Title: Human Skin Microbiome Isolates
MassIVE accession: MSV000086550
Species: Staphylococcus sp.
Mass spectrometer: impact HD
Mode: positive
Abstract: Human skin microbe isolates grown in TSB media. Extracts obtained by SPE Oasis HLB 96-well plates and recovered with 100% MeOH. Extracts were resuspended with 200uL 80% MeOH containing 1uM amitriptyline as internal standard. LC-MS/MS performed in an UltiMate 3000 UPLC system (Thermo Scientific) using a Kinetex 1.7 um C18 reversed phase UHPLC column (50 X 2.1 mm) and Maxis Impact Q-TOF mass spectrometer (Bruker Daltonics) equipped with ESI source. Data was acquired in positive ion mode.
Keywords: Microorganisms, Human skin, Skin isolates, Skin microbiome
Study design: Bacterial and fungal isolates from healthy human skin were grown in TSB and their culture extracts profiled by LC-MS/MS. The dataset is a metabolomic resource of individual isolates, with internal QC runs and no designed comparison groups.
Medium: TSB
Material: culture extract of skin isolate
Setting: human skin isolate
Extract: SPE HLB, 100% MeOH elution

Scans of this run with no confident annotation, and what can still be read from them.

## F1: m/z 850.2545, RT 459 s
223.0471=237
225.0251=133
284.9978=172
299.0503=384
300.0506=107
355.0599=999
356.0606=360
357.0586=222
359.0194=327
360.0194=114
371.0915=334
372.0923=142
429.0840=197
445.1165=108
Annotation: Best ion formula, uncertain: C42H44NO18+. This ion alone may not settle the call.
Fragment ions: 223.0471: C10H9NO5+•; 225.0251: C6H9O9+; 300.0506: C15H10NO6+; 360.0194: C12H10NO12+; 371.0915: C23H15O5+; 429.0840: C24H15NO7+•; 445.1165: C25H19NO7+•

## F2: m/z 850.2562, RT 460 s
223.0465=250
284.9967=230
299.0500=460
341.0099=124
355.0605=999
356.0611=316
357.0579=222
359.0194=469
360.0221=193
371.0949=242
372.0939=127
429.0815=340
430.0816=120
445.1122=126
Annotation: Best ion formula, uncertain: C42H44NO18+. This ion alone may not settle the call.
Fragment ions: 284.9967: C6H7NO12+•; 429.0815: C21H17O10+; 430.0816: C13H20NO15+; 445.1122: C22H21O10+

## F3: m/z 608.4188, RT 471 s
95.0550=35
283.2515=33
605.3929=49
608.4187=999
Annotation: Best ion formula, uncertain: C31H64NO6P2+. A better scan would help confirm this.

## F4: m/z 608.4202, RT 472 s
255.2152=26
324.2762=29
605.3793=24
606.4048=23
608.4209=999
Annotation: Best ion formula, uncertain: C31H64NO6P2+. A better scan would help confirm this.

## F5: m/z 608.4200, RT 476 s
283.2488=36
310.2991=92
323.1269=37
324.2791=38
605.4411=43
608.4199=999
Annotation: Best ion formula, uncertain: C31H64NO6P2+. A better scan would help confirm this.

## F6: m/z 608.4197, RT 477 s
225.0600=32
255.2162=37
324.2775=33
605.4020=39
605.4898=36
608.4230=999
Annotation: Best ion formula, uncertain: C31H64NO6P2+. A better scan would help confirm this.

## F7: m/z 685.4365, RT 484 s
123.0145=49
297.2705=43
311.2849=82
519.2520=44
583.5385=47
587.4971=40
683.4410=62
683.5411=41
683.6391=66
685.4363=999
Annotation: Best ion formula, uncertain: C42H63NaO4P+. This ion alone may not settle the call.

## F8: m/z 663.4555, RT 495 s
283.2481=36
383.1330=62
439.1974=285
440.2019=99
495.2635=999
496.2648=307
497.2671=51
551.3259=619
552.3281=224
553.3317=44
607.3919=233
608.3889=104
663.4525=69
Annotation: Ion formula C42H64O4P+; adduct and structure open.

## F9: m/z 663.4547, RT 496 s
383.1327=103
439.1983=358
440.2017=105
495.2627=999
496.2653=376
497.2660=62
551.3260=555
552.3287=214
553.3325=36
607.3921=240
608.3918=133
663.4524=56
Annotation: Ion formula C42H64O4P+; adduct and structure open. A better scan would help confirm this.

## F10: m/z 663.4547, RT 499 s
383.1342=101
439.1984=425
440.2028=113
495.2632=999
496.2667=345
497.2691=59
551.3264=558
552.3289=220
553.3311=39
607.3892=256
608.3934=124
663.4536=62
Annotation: Ion formula C42H64O4P+; adduct and structure open. A better scan would help confirm this.

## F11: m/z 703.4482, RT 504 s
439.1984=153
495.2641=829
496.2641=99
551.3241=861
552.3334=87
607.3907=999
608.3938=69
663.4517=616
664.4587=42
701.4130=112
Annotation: Best ion formula, uncertain: C42H65NaO5P+.
Fragment ions: 495.2641: C28H41NaO4P+

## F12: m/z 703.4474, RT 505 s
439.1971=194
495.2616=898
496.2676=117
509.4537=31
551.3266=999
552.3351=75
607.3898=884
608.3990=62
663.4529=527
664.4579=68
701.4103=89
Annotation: Best ion formula, uncertain: C42H65NaO5P+.

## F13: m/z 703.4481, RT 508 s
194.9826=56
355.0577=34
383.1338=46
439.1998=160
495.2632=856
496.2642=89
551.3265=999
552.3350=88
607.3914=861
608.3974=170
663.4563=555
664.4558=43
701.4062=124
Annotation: Best ion formula, uncertain: C42H65NaO5P+.
Fragment ions: 194.9826: C6H5NaO4P+; 439.1998: C24H33NaO4P+; 495.2632: C28H41NaO4P+; 607.3914: C38H56O4P+ (loss of C4H9NaO)

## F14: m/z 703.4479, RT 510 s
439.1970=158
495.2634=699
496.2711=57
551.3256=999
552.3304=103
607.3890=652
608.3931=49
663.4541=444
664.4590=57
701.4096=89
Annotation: Best ion formula, uncertain: C42H65NaO5P+.
Fragment ions: 495.2634: C28H41NaO4P+; 551.3256: C32H49NaO4P+; 663.4541: C42H64O4P+ (loss of HNaO)

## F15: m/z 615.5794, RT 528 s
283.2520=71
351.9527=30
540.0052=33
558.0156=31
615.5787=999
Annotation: Best ion formula, uncertain: C38H76N2NaO2+. A better scan would help confirm this.

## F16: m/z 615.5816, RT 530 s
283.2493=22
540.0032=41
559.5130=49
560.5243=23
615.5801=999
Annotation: Reads as inorganic or metal-containing ion. A better scan would help confirm this.

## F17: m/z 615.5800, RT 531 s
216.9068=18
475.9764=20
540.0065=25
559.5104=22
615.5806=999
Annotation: Reads as inorganic or metal-containing ion.

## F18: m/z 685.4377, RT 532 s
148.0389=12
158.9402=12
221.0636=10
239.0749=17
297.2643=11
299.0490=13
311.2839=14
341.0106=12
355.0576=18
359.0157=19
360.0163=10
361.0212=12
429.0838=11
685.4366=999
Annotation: Ion formula C42H63NaO4P+; adduct and structure open. This ion alone may not settle the call.

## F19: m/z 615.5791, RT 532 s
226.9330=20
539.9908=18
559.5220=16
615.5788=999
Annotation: Best ion formula, uncertain: C38H76N2NaO2+. A better scan would help confirm this.

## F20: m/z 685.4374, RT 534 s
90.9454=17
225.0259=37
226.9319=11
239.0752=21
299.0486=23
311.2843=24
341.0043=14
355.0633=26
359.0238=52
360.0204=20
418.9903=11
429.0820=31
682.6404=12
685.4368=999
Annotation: Ion formula C42H63NaO4P+; adduct and structure open. This ion alone may not settle the call.

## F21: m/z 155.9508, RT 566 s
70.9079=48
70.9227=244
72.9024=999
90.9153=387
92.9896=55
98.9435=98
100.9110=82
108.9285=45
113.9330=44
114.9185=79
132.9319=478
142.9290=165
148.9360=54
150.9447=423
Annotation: Reads as inorganic or metal-containing ion.

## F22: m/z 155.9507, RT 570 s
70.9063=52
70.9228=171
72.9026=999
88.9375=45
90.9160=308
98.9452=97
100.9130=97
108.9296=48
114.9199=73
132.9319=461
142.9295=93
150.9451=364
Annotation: Reads as inorganic or metal-containing ion.

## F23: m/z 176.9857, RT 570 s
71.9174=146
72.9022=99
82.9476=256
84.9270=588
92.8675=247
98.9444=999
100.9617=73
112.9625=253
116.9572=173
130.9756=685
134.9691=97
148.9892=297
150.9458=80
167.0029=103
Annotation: Reads as inorganic or metal-containing ion.

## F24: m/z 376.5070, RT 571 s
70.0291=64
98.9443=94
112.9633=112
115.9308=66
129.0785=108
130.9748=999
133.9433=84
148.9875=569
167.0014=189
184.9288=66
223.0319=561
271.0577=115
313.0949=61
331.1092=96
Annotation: Reads as inorganic or metal-containing ion. A better scan would help confirm this.

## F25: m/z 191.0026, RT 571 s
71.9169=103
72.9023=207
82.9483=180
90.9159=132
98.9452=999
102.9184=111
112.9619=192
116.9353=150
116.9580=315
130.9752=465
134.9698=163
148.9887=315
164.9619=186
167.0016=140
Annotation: Reads as inorganic or metal-containing ion.

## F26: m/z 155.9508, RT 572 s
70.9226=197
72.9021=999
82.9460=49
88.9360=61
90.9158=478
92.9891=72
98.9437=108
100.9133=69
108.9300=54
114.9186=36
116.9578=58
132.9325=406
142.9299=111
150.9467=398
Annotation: Reads as inorganic or metal-containing ion.

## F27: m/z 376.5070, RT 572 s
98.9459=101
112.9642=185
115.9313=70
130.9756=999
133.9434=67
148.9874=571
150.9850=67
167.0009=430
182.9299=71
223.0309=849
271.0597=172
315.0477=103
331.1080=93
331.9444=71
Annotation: Reads as inorganic or metal-containing ion. A better scan would help confirm this.

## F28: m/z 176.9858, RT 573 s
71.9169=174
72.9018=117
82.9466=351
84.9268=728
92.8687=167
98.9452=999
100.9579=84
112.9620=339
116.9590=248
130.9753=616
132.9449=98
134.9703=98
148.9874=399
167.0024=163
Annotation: Reads as inorganic or metal-containing ion.

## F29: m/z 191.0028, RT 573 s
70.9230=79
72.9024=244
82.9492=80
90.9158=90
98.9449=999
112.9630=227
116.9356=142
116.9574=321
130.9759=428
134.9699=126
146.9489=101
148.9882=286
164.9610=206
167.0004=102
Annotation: Reads as inorganic or metal-containing ion.
